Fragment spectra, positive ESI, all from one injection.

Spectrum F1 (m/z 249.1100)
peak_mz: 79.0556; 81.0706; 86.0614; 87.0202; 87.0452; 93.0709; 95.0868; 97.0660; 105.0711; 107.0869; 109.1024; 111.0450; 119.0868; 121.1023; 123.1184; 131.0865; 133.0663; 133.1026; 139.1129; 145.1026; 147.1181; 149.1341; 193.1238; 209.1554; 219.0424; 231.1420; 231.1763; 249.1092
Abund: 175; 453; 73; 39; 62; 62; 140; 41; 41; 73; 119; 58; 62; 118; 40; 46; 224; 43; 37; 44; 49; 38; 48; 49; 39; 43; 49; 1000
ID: Tentative composition C12H18NaO4+. RT = 5.0 min

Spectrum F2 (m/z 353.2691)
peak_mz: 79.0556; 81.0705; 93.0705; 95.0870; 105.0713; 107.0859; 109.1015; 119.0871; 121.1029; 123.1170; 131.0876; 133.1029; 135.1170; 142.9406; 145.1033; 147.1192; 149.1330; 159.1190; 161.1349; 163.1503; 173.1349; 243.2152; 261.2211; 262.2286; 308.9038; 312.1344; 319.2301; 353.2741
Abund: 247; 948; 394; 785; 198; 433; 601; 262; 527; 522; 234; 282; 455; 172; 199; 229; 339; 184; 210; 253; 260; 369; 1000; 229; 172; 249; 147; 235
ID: A weak lead: MG 18:3, C21H36O4, [M+H]+. RT = 5.0 min

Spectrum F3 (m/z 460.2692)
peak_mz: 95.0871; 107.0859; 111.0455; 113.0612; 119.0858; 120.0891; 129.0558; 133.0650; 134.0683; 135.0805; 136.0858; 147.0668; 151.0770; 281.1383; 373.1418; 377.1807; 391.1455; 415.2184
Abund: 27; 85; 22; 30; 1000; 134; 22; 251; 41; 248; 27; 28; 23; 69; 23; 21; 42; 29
assignment: -; C8H11+; -; -; C9H11+; -; -; C9H9O+; -; C9H11O+; -; -; -; C15H21O5+; -; -; -; -
ID: C26H38NO6+; most likely C26H34O6 as [M+NH4]+. No structure assigned. This scan alone may not settle the call. (p = 0.76). RT = 5.1 min

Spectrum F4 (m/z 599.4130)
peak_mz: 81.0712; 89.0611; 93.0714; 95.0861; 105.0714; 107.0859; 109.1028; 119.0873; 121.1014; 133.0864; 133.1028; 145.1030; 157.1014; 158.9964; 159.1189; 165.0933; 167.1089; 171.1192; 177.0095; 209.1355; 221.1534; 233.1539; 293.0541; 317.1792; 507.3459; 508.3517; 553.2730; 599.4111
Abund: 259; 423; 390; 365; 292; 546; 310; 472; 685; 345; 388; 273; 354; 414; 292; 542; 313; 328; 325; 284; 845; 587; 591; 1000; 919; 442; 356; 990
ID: Tentative composition C40H55O4+. This scan alone may not settle the call. Some main peaks are unassigned, so the spectrum may be mixed. RT = 5.1 min

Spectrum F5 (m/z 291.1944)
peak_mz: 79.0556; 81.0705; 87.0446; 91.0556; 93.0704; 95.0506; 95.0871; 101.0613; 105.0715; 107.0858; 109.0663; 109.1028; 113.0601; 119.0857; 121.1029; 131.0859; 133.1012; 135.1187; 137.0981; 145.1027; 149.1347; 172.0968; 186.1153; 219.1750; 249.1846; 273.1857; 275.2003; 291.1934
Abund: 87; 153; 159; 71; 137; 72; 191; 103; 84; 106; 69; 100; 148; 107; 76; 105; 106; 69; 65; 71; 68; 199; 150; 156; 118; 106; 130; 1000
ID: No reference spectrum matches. Formula: undetermined. Mass differences fit C2H2O to 249.1846. Low-mass fragments fit 133.1012 C10H13+, 131.0859 C10H11+, 119.0857 C9H11+, 113.0601 C6H9O2+, 107.0858 C8H11+, 93.0704 C7H9+, 87.0446 C4H7O2+, 81.0705 C6H9+. RT = 5.2 min

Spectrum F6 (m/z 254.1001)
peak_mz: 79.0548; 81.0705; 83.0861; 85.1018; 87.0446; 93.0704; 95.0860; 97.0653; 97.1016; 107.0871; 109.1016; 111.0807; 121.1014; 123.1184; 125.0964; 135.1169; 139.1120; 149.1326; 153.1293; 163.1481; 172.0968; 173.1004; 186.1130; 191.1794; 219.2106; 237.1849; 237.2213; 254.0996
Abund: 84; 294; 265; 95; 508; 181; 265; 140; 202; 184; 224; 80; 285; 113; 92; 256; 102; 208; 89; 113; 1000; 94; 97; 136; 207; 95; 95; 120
assignment: C6H7+; C6H9+; C6H11+; C6H13+; C4H7O2+; C7H9+; C7H11+; C6H9O+; C7H13+; -; C8H13+; C7H11O+; C9H13+; -; C8H13O+; -; C9H15O+; -; -; -; C8H14NO3+; -; C9H16NO3+; -; -; -; -; C10H17NNaO5+ precursor
ID: C10H17NNaO5+; most likely C10H17NO5 as [M+Na]+. No structure assigned. This scan alone may not settle the call. (p = 0.73). RT = 5.2 min.
Structure candidates for C10H17NO5 [M+Na]+, most likely first: 2-[acetyl(2-acetyloxyethyl)amino]ethyl acetate, CC(=O)OCCN(CCOC(C)=O)C(C)=O 0.28 | other 0.72

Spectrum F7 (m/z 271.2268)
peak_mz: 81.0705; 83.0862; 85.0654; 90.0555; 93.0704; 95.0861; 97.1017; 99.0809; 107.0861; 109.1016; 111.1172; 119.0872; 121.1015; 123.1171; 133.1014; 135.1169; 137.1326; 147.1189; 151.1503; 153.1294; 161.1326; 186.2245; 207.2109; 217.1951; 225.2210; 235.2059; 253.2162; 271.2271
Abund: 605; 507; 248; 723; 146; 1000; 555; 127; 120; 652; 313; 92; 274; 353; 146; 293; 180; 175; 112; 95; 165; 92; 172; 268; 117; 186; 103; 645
assignment: C6H9+; C6H11+; C5H9O+; -; C7H9+; C7H11+; C7H13+; C6H11O+; C8H11+; C8H13+; C8H15+; -; C9H13+; C9H15+; C10H13+; C10H15+; C10H17+; -; -; -; -; -; C15H27+; C16H25+; C15H29O+; C16H27O+; C16H29O2+; C16H31O3+ precursor
ID: C16H31O3+; most likely C16H30O3 as [M+H]+. No structure assigned. (p = 0.88). RT = 5.3 min

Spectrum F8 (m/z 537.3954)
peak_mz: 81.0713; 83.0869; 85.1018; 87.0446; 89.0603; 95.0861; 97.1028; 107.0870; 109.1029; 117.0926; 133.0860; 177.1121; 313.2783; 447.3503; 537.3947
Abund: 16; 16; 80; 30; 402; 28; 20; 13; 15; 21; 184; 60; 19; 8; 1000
assignment: -; -; C6H13+; C4H7O2+; -; C7H11+; -; -; -; -; -; -; -; -; C35H53O4+ precursor
ID: Tentative composition C35H53O4+. This scan alone may not settle the call. (p = 0.67). RT = 5.5 min

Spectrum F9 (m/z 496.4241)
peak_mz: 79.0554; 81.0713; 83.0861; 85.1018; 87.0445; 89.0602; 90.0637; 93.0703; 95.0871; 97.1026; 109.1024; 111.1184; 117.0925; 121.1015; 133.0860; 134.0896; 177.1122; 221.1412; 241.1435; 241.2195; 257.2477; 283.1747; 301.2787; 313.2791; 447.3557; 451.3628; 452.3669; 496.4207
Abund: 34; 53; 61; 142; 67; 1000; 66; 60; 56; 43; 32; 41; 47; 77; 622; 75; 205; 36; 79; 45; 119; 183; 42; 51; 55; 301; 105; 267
assignment: -; -; C6H11+; C6H13+; C4H7O2+; -; -; C7H9+; -; -; -; -; -; C9H13+; -; -; -; -; C13H21O4+; -; C16H33O2+; C12H27O7+; -; -; -; C24H51O7+; -; C26H58NO7+ precursor
ID: [M+NH4]+ of C26H54O7; a weak lead is 3,6,9,12,15,18-Hexaoxadotriacontan-1-ol, CCCCCCCCCCCCCCOCCOCCOCCOCCOCCOCCO or something close to it. (p = 0.54). RT = 5.6 min.
Structure candidates for C26H54O7 [M+NH4]+, most likely first: 3,6,9,12,15,18-Hexaoxadotriacontan-1-ol, CCCCCCCCCCCCCCOCCOCCOCCOCCOCCOCCO 0.54 | other 0.46

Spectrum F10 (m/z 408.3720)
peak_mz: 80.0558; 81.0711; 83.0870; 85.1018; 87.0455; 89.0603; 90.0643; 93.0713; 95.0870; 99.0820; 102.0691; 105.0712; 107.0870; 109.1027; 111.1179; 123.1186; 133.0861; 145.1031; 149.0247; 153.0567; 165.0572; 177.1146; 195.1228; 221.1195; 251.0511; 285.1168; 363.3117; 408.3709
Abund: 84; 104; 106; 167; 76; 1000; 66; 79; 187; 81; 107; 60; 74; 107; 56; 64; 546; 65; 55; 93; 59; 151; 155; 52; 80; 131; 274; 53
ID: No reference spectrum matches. Formula: undetermined. Low-mass fragments fit 89.0603 C4H9O2+, 85.1018 C6H13+. Often a marker: 89.0603 (polyethylene glycol unit); isomers are possible. RT = 5.6 min

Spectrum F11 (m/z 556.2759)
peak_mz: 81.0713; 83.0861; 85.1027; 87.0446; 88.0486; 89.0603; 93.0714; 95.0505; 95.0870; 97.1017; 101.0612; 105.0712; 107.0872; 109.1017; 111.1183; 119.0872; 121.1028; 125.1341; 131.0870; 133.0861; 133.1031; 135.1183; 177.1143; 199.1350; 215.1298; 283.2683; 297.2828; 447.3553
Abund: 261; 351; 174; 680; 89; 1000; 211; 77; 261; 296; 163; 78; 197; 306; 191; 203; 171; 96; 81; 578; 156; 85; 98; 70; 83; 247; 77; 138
assignment: -; C6H11+; -; C4H7O2+; -; C4H9O2+; -; -; -; C7H13+; -; -; -; C8H13+; -; -; -; -; -; C6H13O3+; -; -; -; -; -; -; -; -
ID: Tentative composition C27H42NO11+. (p = 0.57). RT = 5.7 min

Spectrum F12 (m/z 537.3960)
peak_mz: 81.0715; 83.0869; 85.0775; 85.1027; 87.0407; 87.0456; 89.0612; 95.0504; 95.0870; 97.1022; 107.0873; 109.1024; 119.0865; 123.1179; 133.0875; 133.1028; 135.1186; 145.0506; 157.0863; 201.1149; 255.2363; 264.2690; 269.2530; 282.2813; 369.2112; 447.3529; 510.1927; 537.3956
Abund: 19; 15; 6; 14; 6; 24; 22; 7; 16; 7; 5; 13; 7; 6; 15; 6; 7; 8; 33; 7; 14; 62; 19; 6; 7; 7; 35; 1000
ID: Tentative composition C35H53O4+. This scan alone may not settle the call. RT = 5.7 min

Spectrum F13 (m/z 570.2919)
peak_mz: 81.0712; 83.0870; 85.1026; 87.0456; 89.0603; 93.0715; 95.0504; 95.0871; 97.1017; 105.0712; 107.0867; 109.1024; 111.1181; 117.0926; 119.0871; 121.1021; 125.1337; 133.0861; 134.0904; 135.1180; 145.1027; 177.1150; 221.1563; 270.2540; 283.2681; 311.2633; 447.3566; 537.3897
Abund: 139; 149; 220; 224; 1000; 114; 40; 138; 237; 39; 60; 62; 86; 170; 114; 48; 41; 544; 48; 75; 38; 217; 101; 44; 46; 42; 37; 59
assignment: -; -; -; -; C4H9O2+; -; -; -; C7H13+; -; C8H11+; -; -; -; -; C9H13+; C9H17+; C6H13O3+; -; C10H15+; -; C11H15NO+•; -; -; -; -; -; -
ID: Tentative composition C28H44NO11+. (p = 0.59). RT = 5.7 min

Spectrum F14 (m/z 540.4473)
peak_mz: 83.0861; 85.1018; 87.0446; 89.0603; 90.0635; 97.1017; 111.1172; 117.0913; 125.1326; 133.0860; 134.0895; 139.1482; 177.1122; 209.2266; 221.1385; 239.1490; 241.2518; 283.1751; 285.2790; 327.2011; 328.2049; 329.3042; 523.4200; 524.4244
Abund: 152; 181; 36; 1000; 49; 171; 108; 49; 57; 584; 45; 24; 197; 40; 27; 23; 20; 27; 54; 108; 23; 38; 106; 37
assignment: C6H11+; C6H13+; -; -; -; C7H13+; C8H15+; C6H13O2+; C9H17+; -; -; -; -; C15H29+; -; -; -; -; C18H37O2+; C14H31O8+; -; -; C28H59O8+; -
ID: [M+NH4]+ of C28H58O8; a weak lead is CCCCCCCCCCCCCCOCCOCCOCCOCCOCCOCCOCCO or something close to it. Class: Organooxygen compounds. (p = 0.53). RT = 5.8 min.
Structure candidates for C28H58O8 [M+NH4]+, most likely first: CCCCCCCCCCCCCCOCCOCCOCCOCCOCCOCCOCCO 0.53 | other 0.47

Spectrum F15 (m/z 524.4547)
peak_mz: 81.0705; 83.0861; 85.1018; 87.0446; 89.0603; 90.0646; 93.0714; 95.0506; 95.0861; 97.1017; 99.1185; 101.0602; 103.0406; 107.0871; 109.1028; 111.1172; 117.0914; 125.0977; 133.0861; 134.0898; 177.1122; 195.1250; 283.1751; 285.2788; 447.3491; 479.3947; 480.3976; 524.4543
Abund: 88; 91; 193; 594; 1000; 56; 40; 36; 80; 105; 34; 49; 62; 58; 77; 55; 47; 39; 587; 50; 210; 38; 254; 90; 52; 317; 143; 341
assignment: C6H9+; C6H11+; C6H13+; C4H7O2+; -; -; -; -; C7H11+; C7H13+; -; C5H9O2+; -; -; -; C8H15+; C6H13O2+; -; -; -; -; -; C12H27O7+; C18H37O2+; -; C26H55O7+; -; C28H62NO7+ precursor
ID: C28H62NO7+; most likely C28H58O7 as [M+NH4]+. No structure assigned. (p = 0.85). RT = 5.8 min.
Structure candidates for C28H58O7 [M+NH4]+, most likely first: CCCCCCCCCCCCCCCCOCCOCCOCCOCCOCCOCCO 0.50 | other 0.50

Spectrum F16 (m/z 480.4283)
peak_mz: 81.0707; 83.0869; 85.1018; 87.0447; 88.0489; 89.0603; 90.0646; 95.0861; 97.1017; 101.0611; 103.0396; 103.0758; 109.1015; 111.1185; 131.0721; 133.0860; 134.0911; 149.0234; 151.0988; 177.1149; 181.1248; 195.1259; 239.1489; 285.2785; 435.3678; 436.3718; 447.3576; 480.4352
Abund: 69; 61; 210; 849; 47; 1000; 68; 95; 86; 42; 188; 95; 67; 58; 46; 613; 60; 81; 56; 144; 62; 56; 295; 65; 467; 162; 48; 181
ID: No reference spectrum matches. Formula: undetermined. Low-mass fragments fit 109.1015 C8H13+, 103.0758 C5H11O2+, 103.0396 C4H7O3+, 97.1017 C7H13+, 95.0861 C7H11+, 89.0603 C4H9O2+, 87.0447 C4H7O2+, 85.1018 C6H13+, 81.0707 C6H9+. Often a marker: 89.0603 (polyethylene glycol unit); isomers are possible. RT = 5.8 min

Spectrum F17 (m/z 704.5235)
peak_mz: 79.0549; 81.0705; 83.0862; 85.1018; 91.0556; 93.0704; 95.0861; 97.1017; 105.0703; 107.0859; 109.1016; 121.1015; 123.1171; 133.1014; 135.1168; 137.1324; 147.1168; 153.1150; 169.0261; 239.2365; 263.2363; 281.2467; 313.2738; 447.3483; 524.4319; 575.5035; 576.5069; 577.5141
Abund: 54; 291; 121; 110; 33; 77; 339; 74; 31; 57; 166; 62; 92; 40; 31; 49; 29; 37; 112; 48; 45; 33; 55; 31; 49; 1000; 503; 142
assignment: C6H7+; C6H9+; C6H11+; C6H13+; -; C7H9+; C7H11+; C7H13+; -; C8H11+; C8H13+; C9H13+; C9H15+; C10H13+; -; C10H17+; -; -; C4H10O5P+; C16H31O+; C18H31O+; -; C19H37O3+; -; C31H58NO5+; C37H67O4+; -; -
ID: C38H75NO8P+; most likely C38H71O8P as [M+NH4]+. No structure assigned. (p = 0.97). RT = 5.8 min.
Structure candidates for C38H71O8P [M+NH4]+, most likely first: CCCCCC=CCC=CCCCCCCCC(=O)OC(COC(=O)CCCCCCCCCCCCCCC)COP(=O)(O)OC 0.30 | CCCCCC=CCC=CCCCCCCCC(=O)OCC(COP(=O)(O)OC)OC(=O)CCCCCCCCCCCCCCC (in silico) 0.04 | other 0.66

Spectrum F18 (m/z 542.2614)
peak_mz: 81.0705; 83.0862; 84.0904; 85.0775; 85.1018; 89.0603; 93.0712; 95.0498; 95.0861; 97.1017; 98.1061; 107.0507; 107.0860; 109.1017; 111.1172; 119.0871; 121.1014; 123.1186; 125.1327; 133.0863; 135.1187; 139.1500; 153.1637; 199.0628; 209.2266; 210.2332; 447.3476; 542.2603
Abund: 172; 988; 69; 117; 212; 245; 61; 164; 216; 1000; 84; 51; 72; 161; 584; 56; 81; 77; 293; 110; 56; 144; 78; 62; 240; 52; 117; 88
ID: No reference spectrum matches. Formula candidates: C26H40NO11+ 0.25. Low-mass fragments fit 153.1637 C11H21+, 133.0863 C6H13O3+, 125.1327 C9H17+, 121.1014 C9H13+, 111.1172 C8H15+, 109.1017 C8H13+, 107.0860 C8H11+, 97.1017 C7H13+, 95.0861 C7H11+, 95.0498 C6H7O+, 89.0603 C4H9O2+, 85.1018 C6H13+, 83.0862 C6H11+, 81.0705 C6H9+. Often a marker: 89.0603 (polyethylene glycol unit); isomers are possible. RT = 5.8 min

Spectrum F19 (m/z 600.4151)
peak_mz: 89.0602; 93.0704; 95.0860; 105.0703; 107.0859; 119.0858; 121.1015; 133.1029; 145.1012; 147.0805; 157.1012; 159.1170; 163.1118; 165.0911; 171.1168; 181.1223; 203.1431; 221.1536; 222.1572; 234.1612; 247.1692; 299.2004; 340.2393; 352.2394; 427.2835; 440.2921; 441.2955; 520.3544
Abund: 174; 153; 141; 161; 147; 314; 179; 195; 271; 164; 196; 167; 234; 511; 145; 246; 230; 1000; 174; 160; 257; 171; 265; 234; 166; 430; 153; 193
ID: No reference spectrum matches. Formula: undetermined. Low-mass fragments fit 171.1168 C13H15+, 159.1170 C12H15+, 157.1012 C12H13+, 145.1012 C11H13+, 121.1015 C9H13+, 119.0858 C9H11+, 107.0859 C8H11+, 105.0703 C8H9+, 95.0860 C7H11+, 93.0704 C7H9+, 89.0602 C4H9O2+. Often a marker: 89.0602 (polyethylene glycol unit); isomers are possible. RT = 5.8 min

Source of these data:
Species: Zea mays
Instrument: Q-Exactive
Study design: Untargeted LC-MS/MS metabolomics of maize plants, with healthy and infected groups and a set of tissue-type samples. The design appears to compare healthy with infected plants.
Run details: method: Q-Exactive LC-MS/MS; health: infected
Title: 3D-Maize I
Accession: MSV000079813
